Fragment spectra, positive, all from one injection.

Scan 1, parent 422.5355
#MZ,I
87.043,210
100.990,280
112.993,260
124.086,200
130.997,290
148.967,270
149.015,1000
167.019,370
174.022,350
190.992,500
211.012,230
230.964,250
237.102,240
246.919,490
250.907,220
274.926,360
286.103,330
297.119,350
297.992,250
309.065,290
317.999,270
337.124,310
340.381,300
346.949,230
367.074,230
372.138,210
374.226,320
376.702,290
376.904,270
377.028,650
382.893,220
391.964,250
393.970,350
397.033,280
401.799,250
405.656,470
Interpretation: By mass alone: 124.086 C6H10N3+, 87.043 C4H7O2+. No confident formula. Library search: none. Elutes at 78 s.

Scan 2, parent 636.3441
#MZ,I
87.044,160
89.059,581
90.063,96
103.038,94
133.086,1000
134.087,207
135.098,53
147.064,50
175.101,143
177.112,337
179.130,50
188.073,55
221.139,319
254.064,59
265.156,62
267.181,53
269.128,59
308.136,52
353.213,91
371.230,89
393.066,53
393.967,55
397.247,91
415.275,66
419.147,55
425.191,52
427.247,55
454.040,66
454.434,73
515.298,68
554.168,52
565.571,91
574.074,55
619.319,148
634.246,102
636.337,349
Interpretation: Best ion formula, uncertain: C26H54NO16+. Class: Carboxylic acids and derivatives. Elutes at 182 s.
Assigned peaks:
- 87.044 C4H7O2+
- 89.059 C4H9O2+
- 103.038 C4H7O3+
- 133.086 C6H13O3+
- 147.064 C6H11O4+
- 177.112 C8H17O4+
- 221.139 C10H21O5+
- 267.181 C12H27O6+
- 619.319 C26H51O16+ loss of NH3
- 636.337 C26H54NO16+ (precursor)

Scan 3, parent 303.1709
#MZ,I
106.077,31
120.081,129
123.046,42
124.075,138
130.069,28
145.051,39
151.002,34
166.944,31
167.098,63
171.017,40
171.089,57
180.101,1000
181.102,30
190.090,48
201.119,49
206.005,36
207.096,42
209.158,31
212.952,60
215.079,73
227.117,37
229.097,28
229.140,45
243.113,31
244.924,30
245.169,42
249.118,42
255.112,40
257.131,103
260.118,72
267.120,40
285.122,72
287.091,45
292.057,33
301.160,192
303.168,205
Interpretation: Best ion formula, uncertain: C17H23N2O3+. Elutes at 207 s.
Assigned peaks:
- 120.081 C8H10N+
- 124.075 C7H10NO+
- 180.101 C10H14NO2+
- 255.112 C15H15N2O2+ loss of C2H8O
- 303.168 C17H23N2O3+ (precursor)

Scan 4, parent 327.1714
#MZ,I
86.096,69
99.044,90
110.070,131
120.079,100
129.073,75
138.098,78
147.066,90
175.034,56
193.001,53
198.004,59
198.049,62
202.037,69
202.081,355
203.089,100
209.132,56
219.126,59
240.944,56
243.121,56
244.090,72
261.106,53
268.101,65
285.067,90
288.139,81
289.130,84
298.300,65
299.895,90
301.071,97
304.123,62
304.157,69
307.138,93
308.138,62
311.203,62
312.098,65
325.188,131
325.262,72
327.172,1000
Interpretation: By mass alone: 99.044 C5H7O2+, 86.096 C5H12N+. Often a marker: 86.096 (leucine or isoleucine immonium); isomers are possible. No confident formula. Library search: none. Elutes at 225 s.

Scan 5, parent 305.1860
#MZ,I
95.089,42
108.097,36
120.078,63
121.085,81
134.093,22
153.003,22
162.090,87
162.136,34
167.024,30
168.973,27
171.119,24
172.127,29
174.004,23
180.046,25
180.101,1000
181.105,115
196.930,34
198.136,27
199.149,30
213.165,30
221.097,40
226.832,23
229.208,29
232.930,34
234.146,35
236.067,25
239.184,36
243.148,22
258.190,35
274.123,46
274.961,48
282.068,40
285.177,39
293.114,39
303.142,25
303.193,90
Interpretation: Ion C17H25N2O3+, likely [M+H]+ of C17H24N2O3; structure open. Elutes at 226 s.
Assigned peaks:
- 121.085 C5H13O3+
- 162.090 C10H12NO+
- 180.101 C10H14NO2+

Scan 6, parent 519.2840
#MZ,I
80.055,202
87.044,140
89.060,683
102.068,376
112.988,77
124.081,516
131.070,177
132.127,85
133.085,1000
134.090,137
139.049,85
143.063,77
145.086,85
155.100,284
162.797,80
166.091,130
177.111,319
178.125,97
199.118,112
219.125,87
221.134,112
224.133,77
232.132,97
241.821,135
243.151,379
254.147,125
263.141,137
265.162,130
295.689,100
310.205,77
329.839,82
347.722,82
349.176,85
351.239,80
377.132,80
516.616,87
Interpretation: By mass alone: 139.049 C6H7N2O2+, 131.070 C6H11O3+, 89.060 C4H9O2+, 87.044 C4H7O2+. Often a marker: 89.060 (polyethylene glycol unit); isomers are possible. No confident formula. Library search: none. Elutes at 230 s.

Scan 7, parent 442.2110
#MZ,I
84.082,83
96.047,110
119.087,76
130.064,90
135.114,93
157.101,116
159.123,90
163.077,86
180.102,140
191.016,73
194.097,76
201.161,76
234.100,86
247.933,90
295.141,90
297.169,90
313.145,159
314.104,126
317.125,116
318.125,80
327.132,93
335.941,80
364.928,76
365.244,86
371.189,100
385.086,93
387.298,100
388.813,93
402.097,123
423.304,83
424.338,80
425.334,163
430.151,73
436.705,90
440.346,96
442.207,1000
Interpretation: Best ion formula, uncertain: C25H29N3NaO3+. Another ion of the same compound would help confirm this. Elutes at 272 s.

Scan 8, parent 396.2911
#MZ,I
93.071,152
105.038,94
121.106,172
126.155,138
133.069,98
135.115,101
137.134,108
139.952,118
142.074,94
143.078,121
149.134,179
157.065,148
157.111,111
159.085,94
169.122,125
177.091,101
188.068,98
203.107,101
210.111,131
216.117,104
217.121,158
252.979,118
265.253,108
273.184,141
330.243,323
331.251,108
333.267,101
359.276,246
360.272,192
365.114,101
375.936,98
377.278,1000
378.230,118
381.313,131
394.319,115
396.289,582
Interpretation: By mass alone: 169.122 C10H17O2+, 93.071 C7H9+. No confident formula. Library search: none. Elutes at 274 s.

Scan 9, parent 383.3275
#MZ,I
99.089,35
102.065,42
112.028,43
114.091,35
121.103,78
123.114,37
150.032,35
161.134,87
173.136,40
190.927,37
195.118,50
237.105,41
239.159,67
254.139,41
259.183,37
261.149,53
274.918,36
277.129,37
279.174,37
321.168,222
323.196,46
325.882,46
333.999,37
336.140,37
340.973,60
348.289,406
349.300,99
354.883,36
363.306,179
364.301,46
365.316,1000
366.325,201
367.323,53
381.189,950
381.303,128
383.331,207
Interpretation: Ion C22H43N2O3+, likely [M+H]+ of C22H42N2O3; structure open. This scan alone may not settle the call. Elutes at 281 s.
Assigned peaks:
- 348.289 C22H38NO2+ loss of H2O + NH3
- 365.316 C22H41N2O2+ loss of H2O

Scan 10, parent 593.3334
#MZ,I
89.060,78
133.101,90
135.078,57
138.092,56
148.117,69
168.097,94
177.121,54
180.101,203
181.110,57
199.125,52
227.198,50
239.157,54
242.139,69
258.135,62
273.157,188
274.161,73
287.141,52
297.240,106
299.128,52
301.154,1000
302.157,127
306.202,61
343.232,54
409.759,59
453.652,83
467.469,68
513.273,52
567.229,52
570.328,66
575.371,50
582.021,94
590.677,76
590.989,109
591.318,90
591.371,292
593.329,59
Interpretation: Ion C33H45N4O6+, likely [M+H]+ of C33H44N4O6; structure open. Class: Tetrapyrroles and derivatives. Elutes at 360 s.
Possible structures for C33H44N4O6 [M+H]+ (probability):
- Urobilinogen, CCC1=C(C)C(Cc2[nH]c(Cc3[nH]c(CC4NC(=O)C(C)=C4CC)c(C)c3CCC(=O)O)c(CCC(=O)O)c2C)NC1=O (25%)
- CCC1=C(C)C(Cc2[nH]c(C=C3NC(C=C4NC(=O)C(C)C4CC)C(C)=C3CCC(O)O)c(CCC(=O)O)c2C)=NC1=O (8%)
- CCC1=C(C)C(Cc2[nH]c(Cc3[nH]c(C=C4NC(=O)C(C)C4CC)c(C)c3CCC(O)O)c(CCC(=O)O)c2C)=NC1=O (6%)
- CCC1=C(C)C(Cc2[nH]c(Cc3[nH]c(C=C4NC(O)C(C)C4CC)c(C)c3CCC(=O)O)c(CCC(=O)O)c2C)=NC1=O (6%)
- CCC1=C(C)C(Cc2[nH]c(Cc3[nH]c(CC4NC(=O)C(C)C4CC)c(C)c3CCC(=O)O)c(CCC(=O)O)c2C)=NC1=O (3%)
- other (52%)
Assigned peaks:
- 133.101 C10H13+
- 138.092 C8H12NO+
- 168.097 C4H14N3O4+
- 242.139 C12H20NO4+
- 301.154 C17H21N2O3+
- 306.202 C13H28N3O5+
- 343.232 C16H31N4O4+
- 593.329 C33H45N4O6+ (precursor)

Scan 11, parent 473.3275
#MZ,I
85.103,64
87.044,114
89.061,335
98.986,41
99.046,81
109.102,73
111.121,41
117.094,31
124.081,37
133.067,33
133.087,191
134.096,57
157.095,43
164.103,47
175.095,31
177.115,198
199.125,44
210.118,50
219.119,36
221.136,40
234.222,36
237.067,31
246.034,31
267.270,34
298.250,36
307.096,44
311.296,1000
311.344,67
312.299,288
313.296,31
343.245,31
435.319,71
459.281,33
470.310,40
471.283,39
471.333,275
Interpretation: By mass alone: 134.096 C9H12N+, 109.102 C8H13+, 87.044 C4H7O2+. No confident formula. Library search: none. Elutes at 476 s.

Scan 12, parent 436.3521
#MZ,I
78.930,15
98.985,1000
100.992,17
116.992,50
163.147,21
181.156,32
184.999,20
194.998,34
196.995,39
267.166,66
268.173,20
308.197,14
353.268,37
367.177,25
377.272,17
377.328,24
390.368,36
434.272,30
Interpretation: Best ion formula, uncertain: C23H51NO4P+. This scan alone may not settle the call. Elutes at 499 s.
Assigned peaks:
- 98.985 H4O4P+

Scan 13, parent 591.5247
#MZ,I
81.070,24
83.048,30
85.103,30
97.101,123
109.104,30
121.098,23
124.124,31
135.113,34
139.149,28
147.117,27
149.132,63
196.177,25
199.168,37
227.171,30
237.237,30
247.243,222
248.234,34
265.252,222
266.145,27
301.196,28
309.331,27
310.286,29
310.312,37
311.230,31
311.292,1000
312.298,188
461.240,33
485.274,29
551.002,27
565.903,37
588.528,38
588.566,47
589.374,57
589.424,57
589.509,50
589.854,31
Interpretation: By mass alone: 149.132 C11H17+, 97.101 C7H13+. No confident formula. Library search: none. Elutes at 615 s.

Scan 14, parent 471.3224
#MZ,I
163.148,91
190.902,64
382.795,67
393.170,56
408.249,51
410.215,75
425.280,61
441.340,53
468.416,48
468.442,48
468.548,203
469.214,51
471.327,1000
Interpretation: Losses from the precursor: C2H6O to 425.280. By mass alone: 163.148 C12H19+. No confident formula. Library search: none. Elutes at 618 s.

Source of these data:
Organism: Homo sapiens
Mass spectrometer: maXis
Study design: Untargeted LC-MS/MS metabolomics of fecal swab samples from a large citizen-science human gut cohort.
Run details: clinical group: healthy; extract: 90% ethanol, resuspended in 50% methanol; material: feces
Data set: AmericanGut3K dataset
Keywords: Fecal
MassIVE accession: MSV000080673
